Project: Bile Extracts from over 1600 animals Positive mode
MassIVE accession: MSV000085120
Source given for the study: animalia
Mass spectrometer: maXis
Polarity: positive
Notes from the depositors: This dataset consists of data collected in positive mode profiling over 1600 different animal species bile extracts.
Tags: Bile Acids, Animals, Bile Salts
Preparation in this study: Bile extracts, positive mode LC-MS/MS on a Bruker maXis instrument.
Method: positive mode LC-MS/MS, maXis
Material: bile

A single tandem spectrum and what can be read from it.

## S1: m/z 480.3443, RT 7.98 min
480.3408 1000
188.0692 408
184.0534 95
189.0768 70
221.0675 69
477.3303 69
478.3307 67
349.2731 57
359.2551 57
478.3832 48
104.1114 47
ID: A weak lead: FA 20:1 amide of phenylalanine, C29H47NO3, [M+Na]+. Another ion of the same compound would help confirm this. Confidence 0.52.
